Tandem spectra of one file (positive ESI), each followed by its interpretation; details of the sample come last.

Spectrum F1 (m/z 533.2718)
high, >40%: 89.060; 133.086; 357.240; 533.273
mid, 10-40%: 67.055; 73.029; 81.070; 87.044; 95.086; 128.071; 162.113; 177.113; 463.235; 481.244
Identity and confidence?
Neutral losses: C6H8O6 to 357.240. By mass alone: 162.113 C7H16NO3+, 128.071 C6H10NO2+, 95.086 C7H11+, 89.060 C4H9O2+, 87.044 C4H7O2+, 81.070 C6H9+, 73.029 C3H5O2+, 67.055 C5H7+. Commonly read as 89.060 (polyethylene glycol unit), though other structures fit. Formula: undetermined. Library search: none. Elutes at 4.4 min.

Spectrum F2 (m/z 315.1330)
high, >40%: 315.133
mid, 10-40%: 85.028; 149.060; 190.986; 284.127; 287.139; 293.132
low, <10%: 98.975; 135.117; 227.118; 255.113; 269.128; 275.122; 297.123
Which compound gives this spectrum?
Likely formula C17H18N2O4 ([M+H]+, ion C17H19N2O4+). A better scan would help confirm this. (p = 0.73). Elutes at 4.3 min.
Assigned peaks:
- m/z 85.028 C4H5O2+
- m/z 135.117 C10H15+ (loss of C7H4N2O4)
- m/z 149.060 C9H9O2+ (loss of C8H10N2O2)
- m/z 227.118 C14H15N2O+ (loss of C3H4O3)
- m/z 255.113 C15H15N2O2+ (loss of C2H4O2)
- m/z 269.128 C16H17N2O2+ (loss of CH2O2)
- m/z 287.139 C16H19N2O3+ (loss of CO)
- m/z 297.123 C17H17N2O3+ (loss of H2O)
- m/z 315.133 C17H19N2O4+ (precursor)

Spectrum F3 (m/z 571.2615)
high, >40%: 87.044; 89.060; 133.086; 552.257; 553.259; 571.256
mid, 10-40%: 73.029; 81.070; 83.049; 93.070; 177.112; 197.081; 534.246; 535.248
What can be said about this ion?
By mass alone: 93.070 C7H9+, 89.060 C4H9O2+, 87.044 C4H7O2+, 83.049 C5H7O+, 81.070 C6H9+, 73.029 C3H5O2+. Commonly read as 89.060 (polyethylene glycol unit), though other structures fit. Formula: undetermined. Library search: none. Elutes at 4.4 min.

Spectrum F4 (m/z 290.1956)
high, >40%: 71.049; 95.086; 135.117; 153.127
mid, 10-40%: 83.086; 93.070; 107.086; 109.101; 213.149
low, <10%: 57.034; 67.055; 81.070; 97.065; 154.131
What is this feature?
Likely formula C14H24O5 ([M+NH4]+, ion C14H28NO5+). (p = 0.83). Elutes at 4.5 min.
Assigned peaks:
- m/z 67.055 C5H7+
- m/z 71.049 C4H7O+
- m/z 81.070 C6H9+
- m/z 83.086 C6H11+
- m/z 93.070 C7H9+ (loss of C7H19NO5)
- m/z 95.086 C7H11+ (loss of C7H17NO5)
- m/z 97.065 C6H9O+ (loss of C8H19NO4)
- m/z 107.086 C8H11+ (loss of C6H17NO5)
- m/z 109.101 C8H13+ (loss of C6H15NO5)
- m/z 135.117 C10H15+ (loss of C4H13NO5)
- m/z 153.127 C10H17O+ (loss of C4H11NO4)
- m/z 213.149 C12H21O3+ (loss of C2H7NO2)

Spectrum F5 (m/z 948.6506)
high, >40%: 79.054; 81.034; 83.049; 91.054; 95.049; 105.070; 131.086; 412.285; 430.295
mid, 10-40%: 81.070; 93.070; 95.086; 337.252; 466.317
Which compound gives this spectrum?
Likely glycocholic acid, CC(CCC(=O)NCC(=O)O)C1CCC2C3C(O)CC4CC(O)CCC4(C)C3CC(O)C12C or a close isomer (C26H43NO6, [2M+NH4]+). This ion alone may not settle the call. (p = 0.78). Elutes at 4.5 min.
Assigned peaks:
- m/z 79.054 C6H7+
- m/z 81.034 C5H5O+
- m/z 81.070 C6H9+
- m/z 83.049 C5H7O+
- m/z 91.054 C7H7+
- m/z 93.070 C7H9+
- m/z 95.049 C6H7O+
- m/z 95.086 C7H11+
- m/z 105.070 C8H9+
- m/z 131.086 C10H11+
- m/z 337.252 C24H33O+
- m/z 412.285 C26H38NO3+
- m/z 430.295 C26H40NO4+
- m/z 466.317 C26H44NO6+

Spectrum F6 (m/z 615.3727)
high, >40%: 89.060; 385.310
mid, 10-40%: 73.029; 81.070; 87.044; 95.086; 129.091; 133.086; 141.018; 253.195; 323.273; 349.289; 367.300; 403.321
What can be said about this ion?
Likely formula C32H54O11 ([M+H]+, ion C32H55O11+). Likely class: Steroids and steroid derivatives. (p = 0.89). Elutes at 4.5 min.
Assigned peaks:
- m/z 73.029 C3H5O2+
- m/z 81.070 C6H9+
- m/z 87.044 C4H7O2+
- m/z 89.060 C4H9O2+
- m/z 95.086 C7H11+
- m/z 129.091 C7H13O2+
- m/z 141.018 C6H5O4+
- m/z 253.195 C19H25+
- m/z 323.273 C24H35+
- m/z 385.310 C26H41O2+
- m/z 403.321 C26H43O3+

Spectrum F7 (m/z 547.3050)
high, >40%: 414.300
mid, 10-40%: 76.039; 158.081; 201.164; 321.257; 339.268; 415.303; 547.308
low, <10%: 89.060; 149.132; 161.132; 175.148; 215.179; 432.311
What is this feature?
Ion formula C26H47N2O8S+; adduct and structure open. Elutes at 4.3 min.

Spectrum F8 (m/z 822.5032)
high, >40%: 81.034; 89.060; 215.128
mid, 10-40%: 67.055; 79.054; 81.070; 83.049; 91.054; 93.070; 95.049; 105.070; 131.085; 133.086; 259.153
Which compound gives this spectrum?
Likely formula C37H72O18 ([M+NH4]+, ion C37H76NO18+). A better scan would help confirm this. (p = 0.84). Elutes at 4.3 min.
Assigned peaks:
- m/z 67.055 C5H7+
- m/z 79.054 C6H7+
- m/z 81.034 C5H5O+
- m/z 81.070 C6H9+
- m/z 83.049 C5H7O+
- m/z 89.060 C4H9O2+
- m/z 91.054 C7H7+
- m/z 93.070 C7H9+
- m/z 95.049 C6H7O+
- m/z 105.070 C8H9+
- m/z 131.085 C10H11+
- m/z 215.128 C11H19O4+
- m/z 259.153 C13H23O5+
Possible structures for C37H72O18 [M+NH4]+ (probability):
- O=C(O)CCCCCCCC(=O)OCCOCCOCCOCCOCCOCCOCCOCCOCCOCCOCCOCCOCCOCCO (in silico) 0.14
- none of these 0.86

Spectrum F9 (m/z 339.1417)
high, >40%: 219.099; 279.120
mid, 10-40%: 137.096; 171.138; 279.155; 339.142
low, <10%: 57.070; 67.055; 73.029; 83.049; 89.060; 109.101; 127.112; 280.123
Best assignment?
Likely formula C15H24O7 ([M+Na]+, ion C15H24NaO7+). A better scan would help confirm this. (p = 0.76). Elutes at 4.4 min.
Assigned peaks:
- m/z 57.070 C4H9+
- m/z 73.029 C3H5O2+
- m/z 83.049 C5H7O+
- m/z 109.101 C8H13+
- m/z 137.096 C9H13O+
- m/z 171.138 C10H19O2+ (loss of C5H5NaO5)
- m/z 219.099 C11H16NaO3+ (loss of C4H8O4)
- m/z 279.120 C13H20NaO5+ (loss of C2H4O2)
- m/z 339.142 C15H24NaO7+ (precursor)
Possible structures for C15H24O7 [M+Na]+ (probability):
- CC(=O)OC(C)C1OC(OC(C)=O)C(C)C(OC(C)=O)C1C 0.07
- CC(=O)OC(C)C1OC(OC(C)=O)C(OC(C)=O)C(C)C1C 0.04
- CC(=O)OC1OC(C(C)C)C(C)C(OC(C)=O)C1OC(C)=O 0.04
- none of these 0.85

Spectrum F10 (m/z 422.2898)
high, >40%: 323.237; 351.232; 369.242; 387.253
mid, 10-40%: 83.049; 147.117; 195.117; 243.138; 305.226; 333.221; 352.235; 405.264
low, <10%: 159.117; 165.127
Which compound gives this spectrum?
Tentatively 3a-7,12-diketo-cholanic-acid, CC(CCC(=O)O)C1CCC2C3C(=O)CC4CC(O)CCC4(C)C3CC(=O)C12C or a related isomer (C24H36O5, [M+NH4]+). Likely class: Steroids and steroid derivatives. (p = 0.64). Elutes at 4.4 min.
Assigned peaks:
- m/z 83.049 C5H7O+
- m/z 147.117 C11H15+
- m/z 159.117 C12H15+
- m/z 165.127 C11H17O+
- m/z 195.117 C15H15+
- m/z 305.226 C23H29+ (loss of CH11NO5)
- m/z 323.237 C23H31O+ (loss of CH9NO4)
- m/z 333.221 C24H29O+ (loss of H11NO4)
- m/z 351.232 C24H31O2+ (loss of H9NO3)
- m/z 369.242 C24H33O3+ (loss of 2 H2O + NH3)
- m/z 387.253 C24H35O4+ (loss of H2O + NH3)
- m/z 405.264 C24H37O5+ (loss of NH3)
Possible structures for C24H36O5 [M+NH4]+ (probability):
- 3a-7,12-diketo-cholanic-acid, CC(CCC(=O)O)C1CCC2C3C(=O)CC4CC(O)CCC4(C)C3CC(=O)C12C 0.33
- 3alpha-Hydroxy-1,7-dioxo-5beta-cholan-24-oic Acid, CC(CCC(=O)O)C1CCC2C3C(=O)CC4CC(O)CC(=O)C4(C)C3CCC12C 0.05
- CC(CCC(=O)O)C1CCC2C3CC(=O)C4CC(=O)CCC4(C)C3CC(O)C12C 0.03
- none of these 0.59

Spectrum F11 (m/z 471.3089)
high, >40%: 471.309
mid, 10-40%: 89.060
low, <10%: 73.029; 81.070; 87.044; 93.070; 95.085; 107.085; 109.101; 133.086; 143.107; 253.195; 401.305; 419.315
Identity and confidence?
By mass alone: 143.107 C8H15O2+, 109.101 C8H13+, 107.085 C8H11+, 95.085 C7H11+, 93.070 C7H9+, 89.060 C4H9O2+, 87.044 C4H7O2+, 81.070 C6H9+, 73.029 C3H5O2+. Commonly read as 89.060 (polyethylene glycol unit), though other structures fit. Formula: undetermined. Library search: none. Elutes at 4.4 min.

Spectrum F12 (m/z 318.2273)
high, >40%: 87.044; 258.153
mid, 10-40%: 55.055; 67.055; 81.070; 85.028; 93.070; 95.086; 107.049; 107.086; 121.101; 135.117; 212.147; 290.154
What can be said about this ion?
Likely formula C16H28O5 ([M+NH4]+, ion C16H32NO5+). A better scan would help confirm this. (p = 0.90). Elutes at 4.6 min.
Assigned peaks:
- m/z 55.055 C4H7+
- m/z 67.055 C5H7+
- m/z 81.070 C6H9+
- m/z 85.028 C4H5O2+
- m/z 87.044 C4H7O2+
- m/z 93.070 C7H9+
- m/z 95.086 C7H11+
- m/z 107.049 C7H7O+
- m/z 107.086 C8H11+
- m/z 121.101 C9H13+ (loss of C7H19NO5)
- m/z 135.117 C10H15+ (loss of C6H17NO5)

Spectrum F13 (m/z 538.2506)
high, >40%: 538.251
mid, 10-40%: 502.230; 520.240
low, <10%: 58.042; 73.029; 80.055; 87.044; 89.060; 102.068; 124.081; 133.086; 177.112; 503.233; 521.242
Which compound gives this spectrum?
Neutral losses: H2O to 520.240, 2 H2O to 502.230. Formula candidates: C23H40NO13+ (82% of fragment height). If right, neutral C23H39NO13, [M+H]+. If C23H40NO13+: fragment formulas: 520.240 C23H38NO12+, 502.230 C23H36NO11+, 177.112 C8H17O4+, 89.060 C4H9O2+, 87.044 C4H7O2+, 73.029 C3H5O2+. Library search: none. Elutes at 4.4 min.

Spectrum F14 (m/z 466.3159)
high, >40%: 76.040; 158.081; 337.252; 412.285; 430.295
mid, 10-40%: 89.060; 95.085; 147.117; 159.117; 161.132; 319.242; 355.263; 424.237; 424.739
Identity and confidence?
Tentatively glycohyocholic acid, CC(CCC(=O)NCC(=O)O)C1CCC2C3C(O)C(O)C4CC(O)CCC4(C)C3CCC12C (C26H43NO6, [M+H]+). Likely class: Steroids and steroid derivatives. (p = 0.66). Elutes at 4.4 min.
Assigned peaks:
- m/z 76.040 C2H6NO2+
- m/z 95.085 C7H11+
- m/z 147.117 C11H15+
- m/z 158.081 C7H12NO3+
- m/z 159.117 C12H15+
- m/z 161.132 C12H17+
- m/z 319.242 C24H31+ (loss of C2H13NO6)
- m/z 337.252 C24H33O+ (loss of C2H11NO5)
- m/z 355.263 C24H35O2+ (loss of C2H9NO4)
- m/z 412.285 C26H38NO3+ (loss of 3 H2O)
- m/z 430.295 C26H40NO4+ (loss of 2 H2O)
Possible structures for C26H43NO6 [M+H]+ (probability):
- glycohyocholic acid, CC(CCC(=O)NCC(=O)O)C1CCC2C3C(O)C(O)C4CC(O)CCC4(C)C3CCC12C 0.66
- none of these 0.34

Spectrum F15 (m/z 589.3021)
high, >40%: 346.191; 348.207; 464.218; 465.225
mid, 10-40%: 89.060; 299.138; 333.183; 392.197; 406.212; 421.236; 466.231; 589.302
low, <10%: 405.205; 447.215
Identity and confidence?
Likely formula C33H40N4O6 ([M+H]+, ion C33H41N4O6+). Likely class: Tetrapyrroles and derivatives. (p = 0.75). Elutes at 4.6 min.
Assigned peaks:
- m/z 299.138 C17H19N2O3+
- m/z 333.183 C21H23N3O+•
- m/z 346.191 C22H24N3O+
- m/z 348.207 C22H26N3O+
- m/z 392.197 C23H26N3O3+ (loss of C10H15NO3)
- m/z 406.212 C24H28N3O3+ (loss of C9H13NO3)
- m/z 464.218 C26H30N3O5+ (loss of C7H11NO)
- m/z 465.225 C26H31N3O5+•
- m/z 589.302 C33H41N4O6+ (precursor)
Possible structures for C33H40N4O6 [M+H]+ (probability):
- CC=C1C(=CC2=NC(=Cc3[nH]c(CC4NC(=O)C(CC)=C4C)c(C)c3CCC(=O)O)C(CCC(=O)O)=C2C)NC(=O)C1C (in silico) 0.10
- none of these 0.90

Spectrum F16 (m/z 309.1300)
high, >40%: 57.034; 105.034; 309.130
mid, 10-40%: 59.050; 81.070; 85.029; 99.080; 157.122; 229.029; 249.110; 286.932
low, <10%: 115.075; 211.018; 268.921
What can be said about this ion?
Likely formula C14H22O6 ([M+Na]+, ion C14H22NaO6+). A better scan would help confirm this. (p = 0.73). Elutes at 4.3 min.
Assigned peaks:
- m/z 57.034 C3H5O+
- m/z 59.050 C3H7O+
- m/z 81.070 C6H9+
- m/z 85.029 C4H5O2+
- m/z 99.080 C6H11O+
- m/z 105.034 C7H5O+
- m/z 115.075 C6H11O2+ (loss of C8H11NaO4)
- m/z 157.122 C9H17O2+ (loss of C5H5NaO4)
- m/z 249.110 C12H18NaO4+ (loss of C2H4O2)
- m/z 309.130 C14H22NaO6+ (precursor)

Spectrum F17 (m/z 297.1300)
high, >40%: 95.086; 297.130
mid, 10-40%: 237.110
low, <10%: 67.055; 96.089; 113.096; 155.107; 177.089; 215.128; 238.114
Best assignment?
Likely formula C13H22O6 ([M+Na]+, ion C13H22NaO6+). (p = 0.87). Elutes at 4.5 min.
Assigned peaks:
- m/z 67.055 C5H7+
- m/z 95.086 C7H11+
- m/z 155.107 C9H15O2+ (loss of C4H7NaO4)
- m/z 215.128 C11H19O4+ (loss of C2H3NaO2)
- m/z 237.110 C11H18NaO4+ (loss of C2H4O2)
- m/z 297.130 C13H22NaO6+ (precursor)
Possible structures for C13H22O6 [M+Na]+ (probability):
- (3,5-diacetyloxy-2,4-dimethylpentyl) acetate, CC(=O)OCC(C)C(OC(C)=O)C(C)COC(C)=O 0.05
- 2,2-bis(acetyloxymethyl)pentyl acetate, CCCC(COC(C)=O)(COC(C)=O)COC(C)=O 0.05
- 4,7-diacetyloxyheptyl acetate, CC(=O)OCCCC(CCCOC(C)=O)OC(C)=O 0.04
- none of these 0.86

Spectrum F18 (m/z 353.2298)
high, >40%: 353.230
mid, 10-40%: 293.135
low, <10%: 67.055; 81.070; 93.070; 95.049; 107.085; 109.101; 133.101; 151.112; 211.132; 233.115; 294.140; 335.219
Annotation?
Likely formula C18H34O5 ([M+Na]+, ion C18H34NaO5+). (p = 0.75). Elutes at 4.4 min.
Assigned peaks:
- m/z 67.055 C5H7+
- m/z 81.070 C6H9+
- m/z 93.070 C7H9+
- m/z 95.049 C6H7O+
- m/z 107.085 C8H11+
- m/z 109.101 C8H13+
- m/z 151.112 C10H15O+
- m/z 211.132 C12H19O3+ (loss of C6H15NaO2)
- m/z 335.219 C18H32NaO4+ (loss of H2O)
- m/z 353.230 C18H34NaO5+ (precursor)

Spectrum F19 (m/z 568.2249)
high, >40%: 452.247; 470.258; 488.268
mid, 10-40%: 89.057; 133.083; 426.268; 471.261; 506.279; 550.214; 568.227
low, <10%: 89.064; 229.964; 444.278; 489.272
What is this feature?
Neutral losses: H2O to 550.214, SO3 to 488.268. Formula: undetermined. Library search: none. Elutes at 4.3 min.

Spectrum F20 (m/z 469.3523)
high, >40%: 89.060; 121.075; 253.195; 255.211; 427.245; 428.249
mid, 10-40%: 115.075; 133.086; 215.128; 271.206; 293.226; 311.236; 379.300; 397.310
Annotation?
Best ion formula, uncertain: C27H49O6+. (p = 0.59). Elutes at 4.4 min.
Assigned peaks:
- m/z 115.075 C6H11O2+
- m/z 215.128 C11H19O4+
- m/z 253.195 C19H25+
- m/z 255.211 C19H27+
- m/z 379.300 C27H39O+ (loss of H10O5)
- m/z 397.310 C27H41O2+ (loss of H8O4)

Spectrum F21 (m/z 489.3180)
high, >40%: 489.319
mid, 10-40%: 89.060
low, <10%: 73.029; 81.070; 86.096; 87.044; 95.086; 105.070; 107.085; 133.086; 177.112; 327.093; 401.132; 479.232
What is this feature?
By mass alone: 107.085 C8H11+, 105.070 C8H9+, 95.086 C7H11+, 89.060 C4H9O2+, 87.044 C4H7O2+, 86.096 C5H12N+, 81.070 C6H9+, 73.029 C3H5O2+. Commonly read as 89.060 (polyethylene glycol unit), 86.096 (leucine or isoleucine immonium), though other structures fit. Formula: undetermined. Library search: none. Elutes at 4.3 min.

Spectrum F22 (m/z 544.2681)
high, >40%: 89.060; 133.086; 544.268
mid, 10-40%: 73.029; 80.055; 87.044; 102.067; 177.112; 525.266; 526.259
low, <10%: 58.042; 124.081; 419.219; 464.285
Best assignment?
Neutral losses: H2O to 526.259. By mass alone: 89.060 C4H9O2+, 87.044 C4H7O2+, 73.029 C3H5O2+. Commonly read as 89.060 (polyethylene glycol unit), though other structures fit. Formula candidates: C25H42N3O8S+ (80% of fragment height). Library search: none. Elutes at 4.5 min.

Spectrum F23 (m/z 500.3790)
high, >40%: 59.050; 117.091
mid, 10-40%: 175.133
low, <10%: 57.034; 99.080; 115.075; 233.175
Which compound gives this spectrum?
[M+NH4]+ of C24H50O9, probably PPG (8), CC(O)COC(C)COC(C)COC(C)COC(C)COC(C)COC(C)COC(C)CO. Likely class: Organooxygen compounds. (p = 0.72). Elutes at 4.6 min.
Assigned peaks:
- m/z 57.034 C3H5O+
- m/z 59.050 C3H7O+
- m/z 115.075 C6H11O2+
- m/z 117.091 C6H13O2+
- m/z 175.133 C9H19O3+
- m/z 233.175 C12H25O4+
Possible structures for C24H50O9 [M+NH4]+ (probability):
- PPG (8), CC(O)COC(C)COC(C)COC(C)COC(C)COC(C)COC(C)COC(C)CO 0.72
- CC(O)COC(C)COC(C)COC(C)COCC(C)OCC(C)OCC(C)OCC(C)O 0.06
- none of these 0.22

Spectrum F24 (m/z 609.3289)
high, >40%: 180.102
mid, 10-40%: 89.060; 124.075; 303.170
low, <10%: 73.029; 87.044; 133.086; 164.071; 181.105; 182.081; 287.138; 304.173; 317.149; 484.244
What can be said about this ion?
Likely formula C33H44N4O7 ([M+H]+, ion C33H45N4O7+). Likely class: Tetrapyrroles and derivatives. (p = 0.85). Elutes at 4.3 min.
Assigned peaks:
- m/z 87.044 C4H7O2+
- m/z 124.075 C7H10NO+
- m/z 164.071 C9H10NO2+
- m/z 180.102 C10H14NO2+
- m/z 182.081 C9H12NO3+
- m/z 287.138 C16H19N2O3+
- m/z 303.170 C17H23N2O3+
- m/z 484.244 C26H34N3O6+ (loss of C7H11NO)
Possible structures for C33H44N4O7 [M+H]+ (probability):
- CCC1=C(C)C(Cc2[nH]c(Cc3[nH]c(CC4NC(=O)C(C)=C4CCO)c(C)c3CCC(=O)O)c(CCC(=O)O)c2C)NC1=O 0.30
- CC=C1C(=O)NC(Cc2[nH]c(Cc3[nH]c(=CC4NC(=O)C(C)C4CC)c(=CO)c3CCC(=O)O)c(CCC(=O)O)c2C)C1C 0.04
- CCC1C(=O)NC(Cc2[nH]c(Cc3[nH]c(C=C4NC(=O)C(C)C4CC)c(C)c3CCC(=O)O)c(CCC(=O)O)c2C)C1=CO 0.04
- none of these 0.62

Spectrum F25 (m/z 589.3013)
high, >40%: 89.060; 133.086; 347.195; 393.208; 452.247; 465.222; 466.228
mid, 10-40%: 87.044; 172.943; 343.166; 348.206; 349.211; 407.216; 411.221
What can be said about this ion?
Likely formula C33H40N4O6 ([M+H]+, ion C33H41N4O6+). Likely class: Tetrapyrroles and derivatives. (p = 0.74). Elutes at 4.5 min.
Assigned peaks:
- m/z 87.044 C4H7O2+
- m/z 343.166 C19H23N2O4+
- m/z 347.195 C19H27N2O4+
- m/z 348.206 C22H26N3O+
- m/z 349.211 C19H29N2O4+
- m/z 393.208 C26H25N4+ (loss of C7H16O6)
- m/z 407.216 C21H31N2O6+ (loss of C12H10N2)
- m/z 411.221 C28H29NO2+•
- m/z 452.247 C30H32N2O2+•
Possible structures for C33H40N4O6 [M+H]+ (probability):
- C=CC1=C(C)C(CC2=NC(=Cc3[nH]c(CC4NC(=O)C(C)=C4CC)c(C)c3CCC(=O)O)C(CCC(=O)O)=C2C)NC1=O 0.39
- none of these 0.61

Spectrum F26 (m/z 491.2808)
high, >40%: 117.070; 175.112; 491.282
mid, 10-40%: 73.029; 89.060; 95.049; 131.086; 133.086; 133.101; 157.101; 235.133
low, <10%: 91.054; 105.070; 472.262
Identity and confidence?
Best ion formula, uncertain: C22H44NaO10+. This ion alone may not settle the call. (p = 0.64). Elutes at 4.5 min.
Assigned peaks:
- m/z 73.029 C3H5O2+
- m/z 89.060 C4H9O2+
- m/z 91.054 C7H7+
- m/z 95.049 C6H7O+
- m/z 105.070 C8H9+
- m/z 117.070 C9H9+
- m/z 131.086 C10H11+
- m/z 157.101 C12H13+
- m/z 175.112 C12H15O+
- m/z 235.133 C14H19O3+
- m/z 491.282 C22H44NaO10+ (precursor)

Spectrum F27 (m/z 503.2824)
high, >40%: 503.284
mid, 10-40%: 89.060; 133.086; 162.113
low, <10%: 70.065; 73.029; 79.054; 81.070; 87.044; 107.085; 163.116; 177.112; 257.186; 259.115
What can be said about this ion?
By mass alone: 162.113 C7H16NO3+, 107.085 C8H11+, 89.060 C4H9O2+, 87.044 C4H7O2+, 81.070 C6H9+, 79.054 C6H7+, 73.029 C3H5O2+, 70.065 C4H8N+. Commonly read as 89.060 (polyethylene glycol unit), 70.065 (proline immonium), though other structures fit. Formula: undetermined. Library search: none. Elutes at 4.3 min.

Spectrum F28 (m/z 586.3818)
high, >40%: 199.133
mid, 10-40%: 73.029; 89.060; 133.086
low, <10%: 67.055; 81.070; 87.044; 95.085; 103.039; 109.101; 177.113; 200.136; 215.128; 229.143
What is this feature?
Likely formula C27H52O12 ([M+NH4]+, ion C27H56NO12+). (p = 0.79). Elutes at 4.4 min.
Assigned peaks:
- m/z 67.055 C5H7+
- m/z 73.029 C3H5O2+
- m/z 87.044 C4H7O2+
- m/z 89.060 C4H9O2+
- m/z 109.101 C8H13+
- m/z 177.113 C8H17O4+
- m/z 199.133 C11H19O3+
- m/z 229.143 C12H21O4+

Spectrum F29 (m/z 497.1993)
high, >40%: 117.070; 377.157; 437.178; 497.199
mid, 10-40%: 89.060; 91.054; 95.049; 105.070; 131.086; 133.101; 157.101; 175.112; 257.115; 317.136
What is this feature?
Likely formula C22H34O11 ([M+Na]+, ion C22H34NaO11+). (p = 0.80). Elutes at 4.5 min.
Assigned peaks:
- m/z 89.060 C4H9O2+
- m/z 91.054 C7H7+
- m/z 95.049 C6H7O+
- m/z 105.070 C8H9+
- m/z 117.070 C9H9+
- m/z 131.086 C10H11+
- m/z 157.101 C12H13+
- m/z 175.112 C12H15O+
- m/z 257.115 C14H18NaO3+
- m/z 317.136 C16H22NaO5+ (loss of C6H12O6)
- m/z 377.157 C18H26NaO7+ (loss of C4H8O4)
- m/z 437.178 C20H30NaO9+ (loss of C2H4O2)
- m/z 497.199 C22H34NaO11+ (precursor)

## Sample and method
Organism or sample type: Homo sapiens
Acquired on: Q Exactive
Study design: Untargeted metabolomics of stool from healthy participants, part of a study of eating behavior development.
Extract: ethanol-water (9:1)
Material: stool
Method: C18 RP-UHPLC, Q Exactive, positive mode
Clinical group: healthy
Project: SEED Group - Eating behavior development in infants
